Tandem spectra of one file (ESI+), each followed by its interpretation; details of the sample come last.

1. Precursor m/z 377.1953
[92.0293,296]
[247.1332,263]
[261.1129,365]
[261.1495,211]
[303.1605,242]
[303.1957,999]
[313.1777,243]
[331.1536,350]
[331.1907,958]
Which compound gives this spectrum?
Ion C21H29O6+, likely [M+H]+ of C21H28O6; structure open. Likely class: Prenol lipids.
Annotated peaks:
  247.1332: C15H19O3+
  261.1129: C15H17O4+
  261.1495: C16H21O3+
  303.1957: C19H27O3+
  331.1536: C19H23O5+
  331.1907: C20H27O4+

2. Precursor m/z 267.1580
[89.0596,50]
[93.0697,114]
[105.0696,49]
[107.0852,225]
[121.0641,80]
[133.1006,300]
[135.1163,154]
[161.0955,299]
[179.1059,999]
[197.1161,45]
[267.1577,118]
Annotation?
Ion formula probably C15H23O4+.
Annotated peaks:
  93.0697: C7H9+
  105.0696: C8H9+
  107.0852: C8H11+
  121.0641: C8H9O+
  133.1006: C10H13+
  135.1163: C10H15+
  161.0955: C11H13O+
  179.1059: C11H15O2+
  267.1577: precursor

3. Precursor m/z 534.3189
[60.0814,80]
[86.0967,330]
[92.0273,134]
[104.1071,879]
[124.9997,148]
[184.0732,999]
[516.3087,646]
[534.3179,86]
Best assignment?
Likely the lipid PC 18:2 (C26H48NO8P, [M+H]+).
Annotated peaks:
  60.0814: C3H10N+
  86.0967: C5H12N+
  104.1071: C5H14NO+
  124.9997: C2H6O4P+
  184.0732: C5H15NO4P+
  516.3087: C26H47NO7P+
  534.3179: precursor

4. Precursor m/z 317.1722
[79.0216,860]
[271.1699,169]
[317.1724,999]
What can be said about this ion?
Ion formula probably C17H26NaO4+. This ion alone may not settle the call.

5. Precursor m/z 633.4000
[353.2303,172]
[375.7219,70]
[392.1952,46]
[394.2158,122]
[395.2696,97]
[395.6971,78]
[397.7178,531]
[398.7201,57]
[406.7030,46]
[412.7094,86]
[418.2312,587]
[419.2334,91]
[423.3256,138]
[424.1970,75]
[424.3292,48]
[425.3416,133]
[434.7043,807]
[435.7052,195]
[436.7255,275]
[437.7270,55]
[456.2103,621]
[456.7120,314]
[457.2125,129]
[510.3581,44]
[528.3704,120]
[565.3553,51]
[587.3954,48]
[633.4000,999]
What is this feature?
Composition C36H57O9+; not identified further. A better scan would help confirm this. Much of the strong signal is not assigned to this ion.

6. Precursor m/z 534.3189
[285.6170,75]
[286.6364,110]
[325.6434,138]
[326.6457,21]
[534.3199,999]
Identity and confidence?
Composition C26H49NO8P+; not identified further. A better scan would help confirm this.

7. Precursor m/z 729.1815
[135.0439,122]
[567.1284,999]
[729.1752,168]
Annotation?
Ion C38H33O15+, likely [M+H]+ of C38H32O15; structure open. Likely class: Flavonoids.
Annotated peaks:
  135.0439: C8H7O2+
  567.1284: C32H23O10+
  729.1752: precursor
Ranked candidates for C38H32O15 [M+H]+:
  COc1ccc(-c2cc(=O)c3c(O)cc(O)c(-c4cc(-c5cc(=O)c6c(O)cc(OC7OC(CO)C(O)C(O)C7O)cc6o5)ccc4OC)c3o2)cc1, p=0.08
  COc1cc(O)c2c(=O)cc(-c3ccc(OC)c(-c4c(OC5OC(CO)C(O)C(O)C5O)cc(O)c5c(=O)cc(-c6ccc(O)cc6)oc45)c3)oc2c1, p=0.08
  something else, p=0.84

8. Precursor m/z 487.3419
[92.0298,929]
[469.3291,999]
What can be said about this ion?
Ion C30H47O5+, likely [M+H]+ of C30H46O5; structure open.

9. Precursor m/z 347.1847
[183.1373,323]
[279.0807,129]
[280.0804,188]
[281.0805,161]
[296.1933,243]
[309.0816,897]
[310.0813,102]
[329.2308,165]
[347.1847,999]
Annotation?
Composition C20H27O5+; not identified further. A better scan would help confirm this. Much of the strong signal is not assigned to this ion.

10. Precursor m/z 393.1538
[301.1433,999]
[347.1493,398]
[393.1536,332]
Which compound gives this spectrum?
Ion formula probably C20H25O8+. A better scan would help confirm this.
Annotated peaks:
  301.1433: C18H21O4+
  347.1493: C19H23O6+
  393.1536: precursor

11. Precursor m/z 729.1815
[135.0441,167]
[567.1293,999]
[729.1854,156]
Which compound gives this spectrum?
Ion C38H33O15+, likely [M+H]+ of C38H32O15; structure open.
Annotated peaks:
  135.0441: C8H7O2+
  567.1293: C32H23O10+
  729.1854: precursor
Ranked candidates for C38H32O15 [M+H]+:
  COc1ccc(-c2cc(=O)c3c(O)cc(O)c(-c4cc(-c5cc(=O)c6c(O)cc(OC7OC(CO)C(O)C(O)C7O)cc6o5)ccc4OC)c3o2)cc1, p=0.08
  COc1cc(O)c2c(=O)cc(-c3ccc(OC)c(-c4c(OC5OC(CO)C(O)C(O)C5O)cc(O)c5c(=O)cc(-c6ccc(O)cc6)oc45)c3)oc2c1, p=0.08
  something else, p=0.84

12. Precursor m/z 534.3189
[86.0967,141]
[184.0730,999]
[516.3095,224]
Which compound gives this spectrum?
Likely the lipid PC 18:2 (C26H48NO8P, [M+H]+).
Annotated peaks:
  86.0967: C5H12N+
  184.0730: C5H15NO4P+
  516.3095: C26H47NO7P+

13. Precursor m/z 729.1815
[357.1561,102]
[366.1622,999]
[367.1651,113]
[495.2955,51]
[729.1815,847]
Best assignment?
Ion formula probably C38H33O15+. A better scan would help confirm this.
Annotated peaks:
  366.1622: C26H22O2+•
  729.1815: precursor
Ranked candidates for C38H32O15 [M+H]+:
  COc1ccc(-c2cc(=O)c3c(O)cc(O)c(-c4cc(-c5cc(=O)c6c(O)cc(OC7OC(CO)C(O)C(O)C7O)cc6o5)ccc4OC)c3o2)cc1, p=0.06
  COc1cc(O)c2c(=O)cc(-c3ccc(OC)c(-c4c(OC5OC(CO)C(O)C(O)C5O)cc(O)c5c(=O)cc(-c6ccc(O)cc6)oc45)c3)oc2c1, p=0.05
  something else, p=0.89

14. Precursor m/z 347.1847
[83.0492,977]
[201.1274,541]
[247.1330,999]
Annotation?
Composition C20H27O5+; not identified further. Likely class: Prenol lipids.
Annotated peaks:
  83.0492: C5H7O+
  201.1274: C14H17O+
  247.1330: C15H19O3+
